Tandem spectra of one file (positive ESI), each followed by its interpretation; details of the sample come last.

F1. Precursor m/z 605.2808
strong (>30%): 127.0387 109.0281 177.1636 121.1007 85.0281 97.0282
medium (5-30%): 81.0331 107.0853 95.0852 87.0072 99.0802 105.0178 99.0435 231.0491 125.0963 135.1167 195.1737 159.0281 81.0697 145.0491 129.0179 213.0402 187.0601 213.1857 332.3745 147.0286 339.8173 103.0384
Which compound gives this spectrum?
C28H45O14+; most likely C28H44O14 as [M+H]+. No structure assigned. (p = 0.83). It comes off at 376 s.
Peaks:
- 231.0491 C9H11O7+
- 195.1737 C13H23O+
- 187.0601 C8H11O5+
- 177.1636 C13H21+
- 159.0281 C6H7O5+
- 147.0286 C5H7O5+
- 145.0491 C6H9O4+
- 135.1167 C10H15+
- 129.0179 C5H5O4+
- 127.0387 C6H7O3+
- 125.0963 C8H13O+
- 121.1007 C9H13+
- 109.0281 C6H5O2+
- 107.0853 C8H11+
- 105.0178 C3H5O4+
- 103.0384 C4H7O3+
- 99.0802 C6H11O+
- 99.0435 C5H7O2+
- 97.0282 C5H5O2+
- 95.0852 C7H11+
- 87.0072 C3H3O3+
- 85.0281 C4H5O2+
- 81.0697 C6H9+
- 81.0331 C5H5O+

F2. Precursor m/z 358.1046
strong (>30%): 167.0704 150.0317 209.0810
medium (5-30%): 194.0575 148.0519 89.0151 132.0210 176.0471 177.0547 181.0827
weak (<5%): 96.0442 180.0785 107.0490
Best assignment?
Formula candidates: C15H21NO7P+, score 0.45. Low-mass fragments fit 167.0704 C9H11O3+. It comes off at 380 s.

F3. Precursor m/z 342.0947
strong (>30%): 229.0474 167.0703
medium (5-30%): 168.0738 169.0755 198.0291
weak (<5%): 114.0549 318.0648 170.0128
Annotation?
Ion formula probably C16H17NNaO6+. Another ion of the same compound would help confirm this. (p = 0.51). It comes off at 407 s.
Peaks:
- 229.0474 C11H10NaO4+
- 167.0703 C9H11O3+

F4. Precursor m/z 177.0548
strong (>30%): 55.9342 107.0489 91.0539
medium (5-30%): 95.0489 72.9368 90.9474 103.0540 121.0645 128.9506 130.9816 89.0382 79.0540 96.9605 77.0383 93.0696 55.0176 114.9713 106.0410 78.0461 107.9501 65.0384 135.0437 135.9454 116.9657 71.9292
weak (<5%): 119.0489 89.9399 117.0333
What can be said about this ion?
Composition C10H9O3+; not identified further. Much of the strong signal is not assigned to this ion. It comes off at 409 s.

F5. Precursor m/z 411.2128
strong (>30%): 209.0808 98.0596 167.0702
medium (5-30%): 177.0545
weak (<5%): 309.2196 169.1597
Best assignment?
Formula candidates: C20H31N2O7+, score 0.64. Under C20H31N2O7+: assigned ions: 209.0808 C11H13O4+, 177.0545 C10H9O3+, 167.0702 C9H11O3+, 98.0596 C5H8NO+. It comes off at 420 s.

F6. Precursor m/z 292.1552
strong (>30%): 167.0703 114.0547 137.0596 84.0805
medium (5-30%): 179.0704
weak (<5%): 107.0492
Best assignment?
Ion formula probably C16H22NO4+. (p = 0.65). It comes off at 432 s.
Peaks:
- 179.0704 C10H11O3+
- 167.0703 C9H11O3+
- 137.0596 C8H9O2+
- 114.0547 C5H8NO2+
- 84.0805 C5H10N+

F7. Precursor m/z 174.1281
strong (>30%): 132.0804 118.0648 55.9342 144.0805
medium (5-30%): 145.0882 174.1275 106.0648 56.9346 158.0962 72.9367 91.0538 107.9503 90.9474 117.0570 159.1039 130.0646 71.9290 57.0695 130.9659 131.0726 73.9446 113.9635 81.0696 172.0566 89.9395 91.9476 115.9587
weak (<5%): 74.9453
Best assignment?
C12H16N+; most likely C12H15N as [M+H]+. No structure assigned. (p = 0.80). It comes off at 433 s.
Candidates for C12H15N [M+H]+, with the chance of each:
- 2,2,4-Trimethyl-1,2-dihydroquinoline, CC1=CC(C)(C)Nc2ccccc21 (0.46)
- 2,2,3-trimethyl-1H-quinoline, CC1=Cc2ccccc2NC1(C)C (0.06)
- not listed (0.48)
Peaks:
- 174.1275 C12H16N+ precursor
- 159.1039 C11H13N+•
- 158.0962 C11H12N+
- 145.0882 C10H11N+•
- 144.0805 C10H10N+
- 132.0804 C9H10N+
- 131.0726 C9H9N+•
- 130.0646 C9H8N+
- 118.0648 C8H8N+
- 117.0570 C8H7N+•
- 106.0648 C7H8N+
- 91.0538 C7H7+
- 81.0696 C6H9+
- 57.0695 C4H9+

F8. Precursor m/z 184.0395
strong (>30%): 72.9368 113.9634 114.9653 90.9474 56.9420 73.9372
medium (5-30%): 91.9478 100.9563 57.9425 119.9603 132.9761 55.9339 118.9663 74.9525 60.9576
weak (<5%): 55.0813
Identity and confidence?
Likely inorganic or metal-containing ion. (p = 0.65). It comes off at 444 s.

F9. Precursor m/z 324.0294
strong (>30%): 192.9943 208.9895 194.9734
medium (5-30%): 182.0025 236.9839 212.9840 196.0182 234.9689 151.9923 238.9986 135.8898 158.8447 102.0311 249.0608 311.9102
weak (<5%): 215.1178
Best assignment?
Formula candidates: C12H10N3O6S+, score 0.43. It comes off at 455 s.

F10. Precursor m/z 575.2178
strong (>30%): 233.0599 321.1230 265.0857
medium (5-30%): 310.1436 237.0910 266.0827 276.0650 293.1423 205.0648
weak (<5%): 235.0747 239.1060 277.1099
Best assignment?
Formula candidates: C35H31N2O6+, score 0.13. It comes off at 462 s.

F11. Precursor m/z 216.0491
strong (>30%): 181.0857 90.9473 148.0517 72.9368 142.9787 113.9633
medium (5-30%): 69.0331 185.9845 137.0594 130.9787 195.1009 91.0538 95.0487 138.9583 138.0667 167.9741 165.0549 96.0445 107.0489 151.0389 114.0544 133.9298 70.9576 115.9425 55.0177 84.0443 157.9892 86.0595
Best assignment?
Low-mass fragments fit 114.0544 C5H8NO2+, 96.0445 C5H6NO+, 91.0538 C7H7+, 86.0595 C4H8NO+, 84.0443 C4H6NO+, 69.0331 C4H5O+, 55.0177 C3H3O+. It comes off at 483 s.

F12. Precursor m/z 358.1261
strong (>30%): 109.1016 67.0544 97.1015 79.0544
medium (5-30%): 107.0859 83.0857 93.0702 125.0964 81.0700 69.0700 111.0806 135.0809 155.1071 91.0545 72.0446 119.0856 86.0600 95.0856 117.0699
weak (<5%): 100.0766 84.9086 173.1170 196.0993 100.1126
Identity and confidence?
Ion formula probably C17H21NNaO6+. Another ion of the same compound would help confirm this. (p = 0.73). It comes off at 483 s.
Peaks:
- 173.1170 C9H17O3+
- 155.1071 C9H15O2+
- 135.0809 C9H11O+
- 125.0964 C8H13O+
- 119.0856 C9H11+
- 117.0699 C9H9+
- 111.0806 C7H11O+
- 109.1016 C8H13+
- 107.0859 C8H11+
- 97.1015 C7H13+
- 95.0856 C7H11+
- 93.0702 C7H9+
- 91.0545 C7H7+
- 86.0600 C4H8NO+
- 83.0857 C6H11+
- 81.0700 C6H9+
- 79.0544 C6H7+
- 72.0446 C3H6NO+
- 69.0700 C5H9+
- 67.0544 C5H7+

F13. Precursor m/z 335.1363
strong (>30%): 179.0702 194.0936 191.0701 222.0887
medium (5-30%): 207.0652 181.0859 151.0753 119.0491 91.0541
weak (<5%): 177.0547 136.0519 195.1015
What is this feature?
Formula candidates: C15H19N4O5+, score 0.10. Low-mass fragments fit 151.0753 C9H11O2+, 91.0541 C7H7+. It comes off at 484 s.

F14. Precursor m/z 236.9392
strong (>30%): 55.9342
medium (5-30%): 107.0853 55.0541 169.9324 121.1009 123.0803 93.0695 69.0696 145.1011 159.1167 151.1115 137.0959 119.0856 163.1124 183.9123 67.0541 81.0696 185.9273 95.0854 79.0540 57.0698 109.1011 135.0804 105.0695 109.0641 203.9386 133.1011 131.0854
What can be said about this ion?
Unknown. It comes off at 487 s.

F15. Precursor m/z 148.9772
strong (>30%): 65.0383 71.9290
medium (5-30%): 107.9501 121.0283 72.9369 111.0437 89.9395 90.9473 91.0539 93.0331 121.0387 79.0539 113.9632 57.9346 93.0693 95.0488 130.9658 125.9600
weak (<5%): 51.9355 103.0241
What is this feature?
No annotation. It comes off at 493 s.

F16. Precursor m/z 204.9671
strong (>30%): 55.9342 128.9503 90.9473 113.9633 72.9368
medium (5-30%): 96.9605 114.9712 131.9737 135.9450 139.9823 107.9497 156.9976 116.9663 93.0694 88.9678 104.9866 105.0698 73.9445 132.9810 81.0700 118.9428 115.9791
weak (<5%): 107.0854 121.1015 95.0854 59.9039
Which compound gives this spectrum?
Likely inorganic or metal-containing ion. (p = 0.80). It comes off at 495 s.

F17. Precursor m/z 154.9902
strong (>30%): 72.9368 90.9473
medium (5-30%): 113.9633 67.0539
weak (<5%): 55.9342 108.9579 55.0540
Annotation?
Likely inorganic or metal-containing ion. (p = 0.80). It comes off at 495 s.

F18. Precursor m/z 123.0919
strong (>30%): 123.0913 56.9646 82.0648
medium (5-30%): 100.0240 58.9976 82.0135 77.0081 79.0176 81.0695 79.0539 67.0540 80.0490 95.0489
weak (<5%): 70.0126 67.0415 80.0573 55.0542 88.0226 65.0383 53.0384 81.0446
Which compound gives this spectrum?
Low-mass fragments fit 82.0648 C5H8N+, 81.0695 C6H9+, 80.0490 C5H6N+, 79.0539 C6H7+, 67.0540 C5H7+. It comes off at 519 s.

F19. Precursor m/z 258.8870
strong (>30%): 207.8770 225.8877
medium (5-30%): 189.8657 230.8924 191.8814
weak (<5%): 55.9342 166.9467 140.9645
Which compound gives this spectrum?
Likely inorganic or metal-containing ion. (p = 0.80). It comes off at 520 s.

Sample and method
Source: Piper arboreum
Preparation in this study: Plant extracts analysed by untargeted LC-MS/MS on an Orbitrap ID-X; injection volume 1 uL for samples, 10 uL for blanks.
Method: Orbitrap ID-X, LC-MS/MS
Project: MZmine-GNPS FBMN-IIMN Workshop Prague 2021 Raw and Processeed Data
